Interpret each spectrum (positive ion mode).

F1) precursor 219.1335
55.0545, 1 | 56.0497, 2 | 56.9650, 3 | 57.0701, 1 | 60.0445, 100 C2H6NO+ | 69.0334, 2 | 69.0698, 1 | 70.0650, 3 | 72.0806, 5 C4H10N+ | 74.0598, 2 | 81.0697, 2 | 84.0442, 2 | 84.0805, 3 | 85.0281, 6 C4H5O2+ | 86.0315, 3 | 86.0962, 71 C5H12N+ | 87.0551, 4 | 91.0540, 1 | 93.0696, 1 | 95.0853, 1 | 107.0853, 1 | 113.0593, 9 C6H9O2+ | 120.0805, 10 C8H10N+ (CH9NO4 lost) | 121.1006, 1 | 128.1065, 2 | 129.1016, 1 | 132.1016, 58 C6H14NO2+ (C3H5NO2 lost) | 136.9308, 6 | 148.0606, 2 | 154.9413, 14 | 172.9518, 18 | 173.1280, 35 C8H17N2O2+ (CH2O2 lost) | 190.9620, 3 | 195.9689, 2 | 201.1223, 7 C9H17N2O3+ (H2O lost) | 219.1324, 22 precursor
ID: C9H19N2O4+; most likely C9H18N2O4 as [M+H]+. No structure assigned. Likely class: Carboxylic acids and derivatives. (p = 0.97). RT = 0.6 min.
Structure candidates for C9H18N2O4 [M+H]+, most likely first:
Serylleucine, CC(C)CC(NC(=O)C(N)CO)C(=O)O 30%
Ser-Ile, CCC(C)C(NC(=O)C(N)CO)C(=O)O 13%
other 57%

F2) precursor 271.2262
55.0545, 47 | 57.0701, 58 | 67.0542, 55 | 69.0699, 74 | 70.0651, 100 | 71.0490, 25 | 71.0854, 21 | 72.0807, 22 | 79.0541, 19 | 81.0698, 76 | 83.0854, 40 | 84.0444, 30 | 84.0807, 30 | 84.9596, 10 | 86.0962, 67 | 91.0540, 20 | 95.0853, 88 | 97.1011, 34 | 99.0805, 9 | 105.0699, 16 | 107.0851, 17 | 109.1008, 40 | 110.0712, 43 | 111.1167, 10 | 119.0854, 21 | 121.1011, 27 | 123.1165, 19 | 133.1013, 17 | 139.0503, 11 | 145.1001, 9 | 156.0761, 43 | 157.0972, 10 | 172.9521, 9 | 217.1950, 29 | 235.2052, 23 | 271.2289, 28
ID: Neutral losses: 2 H2O to 235.2052, 3 H2O to 217.1950. By mass alone: 123.1165 C9H15+, 111.1167 C8H15+, 109.1008 C8H13+, 99.0805 C6H11O+, 97.1011 C7H13+, 95.0853 C7H11+, 83.0854 C6H11+, 81.0698 C6H9+, 71.0854 C5H11+, 71.0490 C4H7O+, 70.0651 C4H8N+, 69.0699 C5H9+, 67.0542 C5H7+, 57.0701 C4H9+, 55.0545 C4H7+. Commonly read as 70.0651 (proline immonium), though other structures fit. RT = 0.6 min

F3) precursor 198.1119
55.0543, 9 C4H7+ | 67.0541, 10 C5H7+ | 69.0334, 11 C4H5O+ | 69.0697, 11 C5H9+ | 70.0649, 18 C4H8N+ | 71.0491, 9 C4H7O+ | 72.0805, 14 C4H10N+ | 82.0651, 14 C5H8N+ | 83.0489, 12 C5H7O+ | 84.0442, 15 C4H6NO+ | 84.0806, 35 C5H10N+ | 85.0283, 19 C4H5O2+ | 86.0597, 20 C4H8NO+ | 86.0963, 20 C5H12N+ | 95.0489, 14 C6H7O+ | 96.0441, 11 C5H6NO+ | 96.0805, 9 C6H10N+ | 110.0597, 14 C6H8NO+ (C4H8O2 lost) | 111.0437, 11 C6H7O2+ (C4H9NO lost) | 118.9626, 11 | 120.0805, 23 C8H10N+ (C2H6O3 lost) | 124.0754, 15 C7H10NO+ (C3H6O2 lost) | 128.0704, 11 C6H10NO2+ (C4H6O lost) | 138.0546, 10 C7H8NO2+ (C3H8O lost) | 140.0703, 10 C7H10NO2+ (C3H6O lost) | 146.9939, 9 | 152.0703, 35 C8H10NO2+ (C2H6O lost) | 152.1066, 24 C9H14NO+ (CH2O2 lost) | 153.0659, 9 | 156.9763, 15 | 170.1169, 21 C9H16NO2+ (CO lost) | 174.9863, 38 | 179.9898, 12 | 180.0635, 13 | 180.1004, 26 | 198.1122, 100 precursor
ID: Best ion formula, uncertain: C10H16NO3+. (p = 0.65). RT = 0.7 min

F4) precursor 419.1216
57.0700, 6 C4H9+ | 58.9951, 8 C2H3S+ | 70.0650, 7 C4H8N+ | 71.0855, 13 C5H11+ | 72.0807, 6 C4H10N+ | 76.0213, 16 C2H6NS+ | 83.0603, 8 C4H7N2+ | 84.0442, 69 C4H6NO+ | 86.0963, 18 C5H12N+ | 100.0214, 24 C4H6NS+ | 102.0548, 6 C4H8NO2+ | 110.0056, 16 C5H4NS+ | 112.0215, 10 C5H6NS+ | 112.0391, 17 C5H6NO2+ | 114.0546, 9 C5H8NO2+ | 116.0161, 27 C4H6NOS+ | 127.0321, 9 C5H7N2S+ | 128.0162, 9 C5H6NOS+ | 130.0496, 13 C5H8NO3+ | 138.0005, 7 C6H4NOS+ | 142.0315, 7 C6H8NOS+ | 144.0111, 35 C5H6NO2S+ | 144.0652, 6 C6H10NO3+ | 149.0231, 17 C8H5O3+ | 155.0270, 15 C6H7N2OS+ | 156.0109, 16 C6H6NO2S+ | 160.0423, 13 C6H10NO2S+ | 162.0215, 34 C5H8NO3S+ | 162.0758, 9 C6H12NO4+ | 170.0269, 11 C7H8NO2S+ | 187.0532, 62 | 215.0483, 6 C8H11N2O3S+ | 273.0534, 40 C10H13N2O5S+ | 290.0799, 100 C10H16N3O5S+ | 344.0901, 29 C13H18N3O6S+ (C2H5NO2 lost) | 419.1247, 12 precursor
ID: C15H23N4O8S+; most likely C15H22N4O8S as [M+H]+. No structure assigned. Likely class: Carboxylic acids and derivatives. (p = 0.87). RT = 0.7 min

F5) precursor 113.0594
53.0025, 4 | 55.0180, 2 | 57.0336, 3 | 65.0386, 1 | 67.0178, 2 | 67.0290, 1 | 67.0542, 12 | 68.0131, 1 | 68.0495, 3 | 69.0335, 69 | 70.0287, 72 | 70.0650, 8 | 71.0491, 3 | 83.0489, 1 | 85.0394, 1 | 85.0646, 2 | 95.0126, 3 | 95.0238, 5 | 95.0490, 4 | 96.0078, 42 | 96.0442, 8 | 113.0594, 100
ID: Neutral losses: CH2O2 to 67.0542. By mass alone: 95.0490 C6H7O+, 70.0287 C3H4NO+, 69.0335 C4H5O+, 67.0542 C5H7+. RT = 0.7 min

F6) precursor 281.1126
55.0545, 12 C4H7+ | 56.0497, 7 C3H6N+ | 61.0107, 4 | 67.0542, 3 | 69.0699, 4 | 70.0286, 2 | 70.0651, 2 | 72.0807, 88 C4H10N+ | 81.0697, 5 C6H9+ | 83.0853, 3 | 84.0805, 2 | 86.0962, 4 | 88.0390, 12 C3H6NO2+ | 91.0540, 10 C7H7+ | 93.0695, 3 | 95.0853, 4 | 97.1011, 2 | 103.0539, 6 C8H7+ | 104.0526, 10 | 109.1010, 2 | 119.0490, 2 | 120.0805, 100 C8H10N+ | 123.0438, 2 | 130.0648, 2 | 136.0754, 13 C8H10NO+ | 165.0539, 4 | 166.0860, 15 C9H12NO2+ | 175.0861, 6 C10H11N2O+ | 182.0807, 11 C9H12NO3+ (C4H5NO2 lost) | 200.0704, 6 C12H10NO2+ (CH7NO3 lost) | 221.0912, 5 C11H13N2O3+ (C2H4O2 lost) | 235.1073, 8 C12H15N2O3+ (CH2O2 lost) | 245.2258, 2 | 246.0753, 5 C13H12NO4+ (H2O + NH3 lost) | 263.1016, 3 | 281.1119, 7 precursor
ID: Likely Asp-Phe, NC(CC(=O)O)C(=O)NC(Cc1ccccc1)C(=O)O or a close isomer (C13H16N2O5, [M+H]+). Likely class: Carboxylic acids and derivatives. (p = 0.88). RT = 0.7 min.
Structure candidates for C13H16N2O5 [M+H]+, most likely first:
Asp-Phe, NC(CC(=O)O)C(=O)NC(Cc1ccccc1)C(=O)O 88%
other 12%

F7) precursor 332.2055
55.0545, 7 C4H7+ | 56.0497, 2 | 69.0698, 3 | 70.0651, 3 | 72.0807, 90 C4H10N+ | 84.0442, 34 C4H6NO+ | 84.0806, 4 C5H10N+ | 86.0962, 100 C5H12N+ | 90.0549, 2 | 102.0548, 17 C4H8NO2+ | 116.0703, 2 | 120.0802, 2 | 123.0550, 2 | 130.0495, 3 | 132.1019, 4 | 136.0616, 3 | 143.1176, 17 | 144.0652, 36 C6H10NO3+ | 148.0600, 16 C5H10NO4+ | 155.0811, 3 | 157.1332, 15 | 161.0913, 2 | 162.0757, 62 C6H12NO4+ | 171.1125, 15 | 173.0914, 2 | 185.1282, 15 | 185.1643, 15 | 198.0752, 2 | 201.0874, 4 | 213.1593, 9 | 215.1019, 2 | 215.1390, 5 | 219.0974, 10 | 233.1127, 21 | 243.1331, 5 | 314.2758, 2
ID: Best ion formula, uncertain: C16H30NO6+. (p = 0.69). RT = 0.7 min.
Structure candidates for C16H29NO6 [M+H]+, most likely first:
3-hydroxyundecanoyl glutamic acid, CCCCCCCCC(O)CC(=O)NC(CCC(=O)O)C(=O)O (in silico) 8%
3-hydroxydecanoyl L-2-aminoadipic acid, CCCCCCCC(O)CC(=O)NC(CCCC(=O)O)C(=O)O (in silico) 7%
other 85%

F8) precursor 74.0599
56.0497, 78 C3H6N+ (H2O lost) | 57.0337, 29 C3H5O+ (NH3 lost) | 57.0700, 2 | 74.0599, 100 precursor
ID: Ion formula C3H8NO+; adduct and structure open. Possibly formed in the source. (p = 1.00). RT = 0.7 min

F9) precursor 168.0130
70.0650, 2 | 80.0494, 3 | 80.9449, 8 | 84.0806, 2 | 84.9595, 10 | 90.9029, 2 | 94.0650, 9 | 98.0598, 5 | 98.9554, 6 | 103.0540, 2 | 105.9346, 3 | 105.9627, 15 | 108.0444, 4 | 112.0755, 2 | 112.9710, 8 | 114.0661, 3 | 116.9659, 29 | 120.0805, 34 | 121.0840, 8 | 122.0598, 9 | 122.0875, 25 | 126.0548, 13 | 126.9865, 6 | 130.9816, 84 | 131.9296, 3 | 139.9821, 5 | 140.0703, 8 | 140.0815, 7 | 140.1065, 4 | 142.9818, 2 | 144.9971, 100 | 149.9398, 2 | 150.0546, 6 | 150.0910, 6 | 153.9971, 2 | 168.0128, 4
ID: Unassigned. RT = 0.7 min

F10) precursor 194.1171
58.0653, 11 C3H8N+ | 70.0650, 4 C4H8N+ | 81.0334, 3 C5H5O+ | 82.0648, 2 C5H8N+ | 84.0806, 4 C5H10N+ | 86.0963, 2 C5H12N+ | 91.0541, 5 C7H7+ | 98.0599, 9 C5H8NO+ (C6H8O lost) | 98.0962, 17 C6H12N+ (C5H4O2 lost) | 105.0697, 4 C8H9+ (C3H7NO2 lost) | 106.0647, 4 C7H8N+ (C4H8O2 lost) | 107.0489, 8 C7H7O+ (C4H9NO lost) | 110.0597, 3 C6H8NO+ (C5H8O lost) | 114.9707, 2 | 120.0806, 15 C8H10N+ (C3H6O2 lost) | 121.0646, 3 C8H9O+ (C3H7NO lost) | 126.0547, 3 C6H8NO2+ (C5H8 lost) | 134.0599, 3 C8H8NO+ (C3H8O lost) | 134.0958, 5 C9H12N+ (C2H4O2 lost) | 135.0033, 3 | 135.0437, 46 C8H7O2+ (C3H9N lost) | 138.0547, 4 C7H8NO2+ (C4H8 lost) | 141.9696, 3 | 148.0754, 10 C9H10NO+ (C2H6O lost) | 148.1115, 7 C10H14N+ (CH2O2 lost) | 152.0703, 9 C8H10NO2+ (C3H6 lost) | 166.0855, 5 C9H12NO2+ (C2H4 lost) | 166.1217, 4 C10H16NO+ (CO lost) | 170.9137, 6 | 170.9727, 2 | 176.0702, 5 | 176.1066, 3 C11H14NO+ (H2O lost) | 177.0112, 6 | 188.9244, 6 | 192.1013, 3 | 194.1171, 100 precursor
ID: Ion formula C11H16NO2+; adduct and structure open. This scan alone may not settle the call. (p = 0.98). RT = 0.8 min.
Structure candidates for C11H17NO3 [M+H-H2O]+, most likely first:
isoproterenol, CC(C)NCC(O)c1ccc(O)c(O)c1 18%
OCc1ccc(CNCC2(O)CCC2)o1 3%
other 79%

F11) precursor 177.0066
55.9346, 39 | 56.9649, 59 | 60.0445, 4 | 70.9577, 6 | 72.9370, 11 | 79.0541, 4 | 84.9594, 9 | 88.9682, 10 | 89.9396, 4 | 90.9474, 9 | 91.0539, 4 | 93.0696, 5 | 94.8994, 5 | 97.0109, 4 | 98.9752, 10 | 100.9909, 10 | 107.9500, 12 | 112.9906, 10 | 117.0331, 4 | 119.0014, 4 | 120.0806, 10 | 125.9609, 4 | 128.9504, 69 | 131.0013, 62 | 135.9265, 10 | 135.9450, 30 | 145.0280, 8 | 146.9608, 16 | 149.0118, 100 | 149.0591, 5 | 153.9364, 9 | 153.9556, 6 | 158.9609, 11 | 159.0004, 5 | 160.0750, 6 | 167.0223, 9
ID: Reads as inorganic or metal-containing ion. (p = 0.80). RT = 0.8 min

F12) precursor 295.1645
55.0544, 3 | 56.0496, 3 | 57.0700, 1 | 67.0542, 4 C5H7+ | 69.0698, 8 C5H9+ | 70.0651, 2 | 72.0807, 2 | 79.0540, 2 | 81.0698, 5 C6H9+ | 83.0854, 2 | 84.0442, 38 C4H6NO+ | 84.0806, 3 | 86.0962, 100 C5H12N+ | 91.0540, 3 | 93.0695, 3 | 95.0853, 4 C7H11+ | 97.1010, 2 | 102.0547, 5 C4H8NO2+ | 103.0539, 3 | 109.1009, 3 | 120.0805, 81 C8H10N+ | 121.0840, 2 | 123.0436, 2 | 135.1163, 1 | 136.0754, 9 C8H10NO+ | 148.0603, 3 | 165.0540, 4 C9H9O3+ | 166.0858, 24 C9H12NO2+ | 182.0807, 9 C9H12NO3+ | 186.0911, 3 | 231.1123, 19 C13H15N2O2+ (C2H8O2 lost) | 245.2255, 2 | 263.2371, 2 | 277.1170, 20 | 277.2164, 3 | 295.1641, 8 precursor
ID: C15H23N2O4+; most likely C15H22N2O4 as [M+H]+. No structure assigned. Likely class: Carboxylic acids and derivatives. (p = 0.96). RT = 0.8 min.
Structure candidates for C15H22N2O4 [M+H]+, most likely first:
H-Leu-Tyr-OH, CC(C)CC(N)C(=O)NC(Cc1ccc(O)cc1)C(=O)O 19%
Ile-Tyr, CCC(C)C(N)C(=O)NC(Cc1ccc(O)cc1)C(=O)O 6%
other 75%

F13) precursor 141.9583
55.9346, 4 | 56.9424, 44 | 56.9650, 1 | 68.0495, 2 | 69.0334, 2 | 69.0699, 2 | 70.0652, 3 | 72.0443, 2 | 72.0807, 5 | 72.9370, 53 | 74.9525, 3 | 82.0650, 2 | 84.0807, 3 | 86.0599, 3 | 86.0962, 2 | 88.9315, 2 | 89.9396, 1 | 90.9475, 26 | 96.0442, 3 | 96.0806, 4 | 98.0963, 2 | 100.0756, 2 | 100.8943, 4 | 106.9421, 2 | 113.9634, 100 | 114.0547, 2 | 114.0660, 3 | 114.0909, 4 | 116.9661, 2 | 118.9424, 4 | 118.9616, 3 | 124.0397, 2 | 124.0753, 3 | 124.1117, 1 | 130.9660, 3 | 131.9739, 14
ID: Reads as inorganic or metal-containing ion. (p = 0.80). RT = 0.8 min

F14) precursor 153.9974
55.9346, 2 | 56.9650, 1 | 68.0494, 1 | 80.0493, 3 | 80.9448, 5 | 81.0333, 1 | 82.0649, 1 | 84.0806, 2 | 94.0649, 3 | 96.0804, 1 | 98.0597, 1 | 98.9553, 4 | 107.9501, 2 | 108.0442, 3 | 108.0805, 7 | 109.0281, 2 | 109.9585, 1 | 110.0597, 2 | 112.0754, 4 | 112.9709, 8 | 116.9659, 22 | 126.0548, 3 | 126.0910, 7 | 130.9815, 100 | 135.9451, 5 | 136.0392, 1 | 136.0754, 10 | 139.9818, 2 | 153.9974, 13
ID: Reads as inorganic or metal-containing ion. (p = 0.80). RT = 0.8 min

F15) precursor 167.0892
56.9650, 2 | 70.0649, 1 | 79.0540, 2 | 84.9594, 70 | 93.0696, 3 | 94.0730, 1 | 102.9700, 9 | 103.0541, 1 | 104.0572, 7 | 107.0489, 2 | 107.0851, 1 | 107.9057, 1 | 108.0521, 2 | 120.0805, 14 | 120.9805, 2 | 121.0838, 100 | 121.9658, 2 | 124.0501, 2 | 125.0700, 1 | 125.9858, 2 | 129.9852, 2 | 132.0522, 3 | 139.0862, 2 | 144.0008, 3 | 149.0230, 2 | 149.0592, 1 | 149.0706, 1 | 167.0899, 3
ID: Best ion formula, uncertain: C9H12NO2+. The selected precursor is its M+1 isotope peak. RT = 0.8 min

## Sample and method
Species: Mus musculus
Acquired on: Q Exactive
Material: stomach tissue
Method: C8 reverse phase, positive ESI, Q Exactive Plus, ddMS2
Stomach position: right
Time: 89 days
Health: uninfected
Project: Mice GIMap Stomach Positive
MassIVE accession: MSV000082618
